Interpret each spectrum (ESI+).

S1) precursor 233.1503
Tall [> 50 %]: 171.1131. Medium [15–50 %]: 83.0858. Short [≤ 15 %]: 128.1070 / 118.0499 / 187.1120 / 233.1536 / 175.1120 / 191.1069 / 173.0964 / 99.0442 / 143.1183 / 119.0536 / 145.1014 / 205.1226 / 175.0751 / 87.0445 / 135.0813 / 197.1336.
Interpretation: Tentatively 2-hydroxyethyl N-(6-formamidohexyl)carbamate, O=CNCCCCCCNC(=O)OCCO (C10H20N2O4, [M+H]+). Likely class: Carboxylic acids and derivatives. Estimated probability 0.52. tR 119 s.
Possible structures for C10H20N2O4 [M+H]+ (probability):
2-hydroxyethyl N-(6-formamidohexyl)carbamate, O=CNCCCCCCNC(=O)OCCO: 52%
not listed: 48%
Annotated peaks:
171.1131 C8H15N2O2+ (loss of C2H6O2)
143.1183 C7H15N2O+ (loss of C3H6O3)
128.1070 C7H14NO+
118.0499 C4H8NO3+
99.0442 C5H7O2+
83.0858 C6H11+

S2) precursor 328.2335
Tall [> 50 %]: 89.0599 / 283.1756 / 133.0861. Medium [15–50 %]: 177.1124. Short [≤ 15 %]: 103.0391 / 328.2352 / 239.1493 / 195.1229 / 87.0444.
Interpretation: Tentatively CCOCCOCCOCCOCCOCCOCCO (C14H30O7, [M+NH4]+). Estimated probability 0.63. tR 108 s.
Possible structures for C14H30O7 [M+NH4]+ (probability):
CCOCCOCCOCCOCCOCCOCCO: 63%
not listed: 37%
Annotated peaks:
328.2352 C14H34NO7+ (precursor)
283.1756 C12H27O7+ (loss of C2H7N)
239.1493 C10H23O6+ (loss of C4H11NO)
195.1229 C8H19O5+
177.1124 C8H17O4+
133.0861 C6H13O3+
103.0391 C4H7O3+
89.0599 C4H9O2+

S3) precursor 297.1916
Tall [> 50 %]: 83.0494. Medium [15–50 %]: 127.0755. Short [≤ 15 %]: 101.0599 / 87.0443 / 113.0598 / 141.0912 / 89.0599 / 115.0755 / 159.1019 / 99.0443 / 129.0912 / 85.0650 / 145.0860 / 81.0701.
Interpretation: Best ion formula, uncertain: C13H29O7+. Estimated probability 0.59. tR 134 s.
Annotated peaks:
159.1019 C8H15O3+
145.0860 C7H13O3+
141.0912 C8H13O2+
129.0912 C7H13O2+
127.0755 C7H11O2+
115.0755 C6H11O2+
113.0598 C6H9O2+
101.0599 C5H9O2+
99.0443 C5H7O2+
89.0599 C4H9O2+
87.0443 C4H7O2+
85.0650 C5H9O+
83.0494 C5H7O+

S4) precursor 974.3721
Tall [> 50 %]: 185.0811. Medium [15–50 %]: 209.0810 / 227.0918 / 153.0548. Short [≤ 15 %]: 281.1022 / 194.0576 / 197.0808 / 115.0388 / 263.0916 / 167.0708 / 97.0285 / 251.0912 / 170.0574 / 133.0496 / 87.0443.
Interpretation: Best ion formula, uncertain: C40H64NO26+. Estimated probability 0.67. tR 127 s.
Annotated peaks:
281.1022 C14H17O6+
263.0916 C14H15O5+
251.0912 C13H15O5+
227.0918 C11H15O5+
209.0810 C11H13O4+
197.0808 C10H13O4+
194.0576 C10H10O4+•
185.0811 C9H13O4+
167.0708 C9H11O3+
153.0548 C8H9O3+
133.0496 C5H9O4+
115.0388 C5H7O3+
97.0285 C5H5O2+

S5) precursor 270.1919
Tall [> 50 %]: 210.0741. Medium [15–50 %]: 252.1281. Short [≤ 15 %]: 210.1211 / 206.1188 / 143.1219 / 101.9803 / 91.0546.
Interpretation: Best ion formula, uncertain: C11H28NO6+. Another ion of the same compound would help confirm this. tR 113 s.

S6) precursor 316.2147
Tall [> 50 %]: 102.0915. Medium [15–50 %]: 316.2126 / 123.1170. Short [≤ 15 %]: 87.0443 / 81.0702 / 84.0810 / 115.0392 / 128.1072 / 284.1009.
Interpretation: By mass alone: 123.1170 C9H15+, 102.0915 C5H12NO+, 87.0443 C4H7O2+, 84.0810 C5H10N+, 81.0702 C6H9+. Formula: undetermined. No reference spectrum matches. tR 121 s.

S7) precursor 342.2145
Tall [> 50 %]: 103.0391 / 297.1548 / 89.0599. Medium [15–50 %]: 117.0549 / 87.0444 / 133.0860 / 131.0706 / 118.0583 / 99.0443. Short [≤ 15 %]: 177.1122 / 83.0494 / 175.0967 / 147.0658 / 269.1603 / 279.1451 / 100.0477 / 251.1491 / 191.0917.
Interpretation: Tentatively CCOC(=O)COCCOCCOCCOCCOCCO or a related isomer (C14H28O8, [M+NH4]+). Estimated probability 0.51. tR 111 s.
Possible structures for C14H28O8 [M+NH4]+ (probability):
CCOC(=O)COCCOCCOCCOCCOCCO: 42%
not listed: 58%
Annotated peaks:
297.1548 C12H25O8+ (loss of C2H7N)
279.1451 C12H23O7+ (loss of C2H9NO)
269.1603 C11H25O7+ (loss of C3H7NO)
251.1491 C11H23O6+ (loss of C3H9NO2)
177.1122 C8H17O4+
175.0967 C8H15O4+
147.0658 C6H11O4+
133.0860 C6H13O3+
131.0706 C6H11O3+
117.0549 C5H9O3+
103.0391 C4H7O3+
99.0443 C5H7O2+
89.0599 C4H9O2+
87.0444 C4H7O2+
83.0494 C5H7O+

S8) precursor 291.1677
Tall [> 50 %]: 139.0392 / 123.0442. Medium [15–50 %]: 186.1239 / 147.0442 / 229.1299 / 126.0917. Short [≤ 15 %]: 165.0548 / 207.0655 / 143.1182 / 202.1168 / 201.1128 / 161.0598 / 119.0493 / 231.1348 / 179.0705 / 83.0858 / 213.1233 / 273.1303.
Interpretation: By mass alone: 143.1182 C7H15N2O+, 139.0392 C7H7O3+, 126.0917 C7H12NO+, 123.0442 C7H7O2+. Formula: undetermined. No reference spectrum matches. tR 124 s.

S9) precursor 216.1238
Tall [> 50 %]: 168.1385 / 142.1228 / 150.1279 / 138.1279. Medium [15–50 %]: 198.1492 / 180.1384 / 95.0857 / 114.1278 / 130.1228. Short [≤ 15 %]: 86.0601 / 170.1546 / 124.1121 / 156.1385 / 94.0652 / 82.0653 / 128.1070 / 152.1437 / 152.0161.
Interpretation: Composition C10H18NO4+; not identified further. tR 118 s.

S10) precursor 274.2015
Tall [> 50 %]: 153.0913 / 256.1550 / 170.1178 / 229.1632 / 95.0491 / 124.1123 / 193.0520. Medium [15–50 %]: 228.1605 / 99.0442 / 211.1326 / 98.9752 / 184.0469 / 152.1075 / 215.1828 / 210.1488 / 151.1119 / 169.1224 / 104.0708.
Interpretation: Best ion formula, uncertain: C14H28NO4+. tR 135 s.

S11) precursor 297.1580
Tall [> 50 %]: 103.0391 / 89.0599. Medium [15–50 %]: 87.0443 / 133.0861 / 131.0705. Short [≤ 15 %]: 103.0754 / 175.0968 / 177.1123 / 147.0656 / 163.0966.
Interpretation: Likely magnesium adduct ion: MgC17H23NO2+. Estimated probability 0.78. tR 111 s.

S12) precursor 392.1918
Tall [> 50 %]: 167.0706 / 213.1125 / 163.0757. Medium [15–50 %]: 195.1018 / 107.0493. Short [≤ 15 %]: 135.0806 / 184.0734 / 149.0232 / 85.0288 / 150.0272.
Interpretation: Tentatively Dihydrosyringin, COc1cc(CCCO)cc(OC)c1OC1OC(CO)C(O)C(O)C1O or a related isomer (C17H26O9, [M+NH4]+). Likely class: Organooxygen compounds. Estimated probability 0.61. tR 129 s.
Possible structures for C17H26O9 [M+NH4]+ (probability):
Dihydrosyringin, COc1cc(CCCO)cc(OC)c1OC1OC(CO)C(O)C(O)C1O: 61%
not listed: 39%
Annotated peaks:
213.1125 C11H17O4+
195.1018 C11H15O3+
167.0706 C9H11O3+
163.0757 C10H11O2+
149.0232 C8H5O3+
135.0806 C9H11O+
107.0493 C7H7O+
85.0288 C4H5O2+

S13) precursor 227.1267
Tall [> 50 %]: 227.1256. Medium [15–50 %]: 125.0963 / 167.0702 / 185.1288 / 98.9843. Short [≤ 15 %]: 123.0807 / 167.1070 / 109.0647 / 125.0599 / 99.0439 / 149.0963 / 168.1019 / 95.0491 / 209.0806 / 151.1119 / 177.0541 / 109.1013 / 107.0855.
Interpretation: Best ion formula, uncertain: C10H20NaO4+. This spectrum alone may not be enough to confirm it. Estimated probability 0.70. tR 105 s.
Annotated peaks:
227.1256 C10H20NaO4+ (precursor)
167.1070 C10H15O2+ (loss of H5NaO2)
151.1119 C10H15O+ (loss of H5NaO3)
149.0963 C10H13O+ (loss of H7NaO3)
125.0963 C8H13O+
125.0599 C7H9O2+
123.0807 C8H11O+
109.1013 C8H13+
109.0647 C7H9O+
107.0855 C8H11+
99.0439 C5H7O2+
95.0491 C6H7O+

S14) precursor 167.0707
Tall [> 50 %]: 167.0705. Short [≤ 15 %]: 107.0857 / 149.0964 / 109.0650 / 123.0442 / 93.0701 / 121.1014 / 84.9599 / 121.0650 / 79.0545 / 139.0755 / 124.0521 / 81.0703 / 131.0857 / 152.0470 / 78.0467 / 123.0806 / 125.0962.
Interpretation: Likely formula C9H10O3 ([M+H]+, ion C9H11O3+). Estimated probability 0.85. tR 120 s.
Annotated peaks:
167.0705 C9H11O3+ (precursor)
152.0470 C8H8O3+•
139.0755 C8H11O2+ (loss of CO)
124.0521 C7H8O2+•
123.0806 C8H11O+ (loss of CO2)
123.0442 C7H7O2+ (loss of C2H4O)
121.0650 C8H9O+ (loss of CH2O2)
109.0650 C7H9O+ (loss of C2H2O2)
93.0701 C7H9+ (loss of C2H2O3)
81.0703 C6H9+ (loss of C3H2O3)
79.0545 C6H7+ (loss of C3H4O3)
78.0467 C6H6+•

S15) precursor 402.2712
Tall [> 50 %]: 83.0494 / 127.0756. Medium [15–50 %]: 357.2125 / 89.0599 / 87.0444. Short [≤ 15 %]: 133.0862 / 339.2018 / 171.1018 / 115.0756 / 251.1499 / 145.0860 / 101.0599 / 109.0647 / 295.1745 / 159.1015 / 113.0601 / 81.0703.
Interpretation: Precursor loses C2H7N to 357.2125. By mass alone: 171.1018 C9H15O3+, 145.0860 C7H13O3+, 133.0862 C6H13O3+, 127.0756 C7H11O2+, 115.0756 C6H11O2+, 101.0599 C5H9O2+, 89.0599 C4H9O2+, 87.0444 C4H7O2+, 83.0494 C5H7O+. Formula: undetermined. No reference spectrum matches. tR 125 s.

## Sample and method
Species named by the depositors: Homo sapiens
Acquired on: Q Exactive
Material: surface swab
Setting: house
Extract: ethanol
Study: Homechem LCMS data
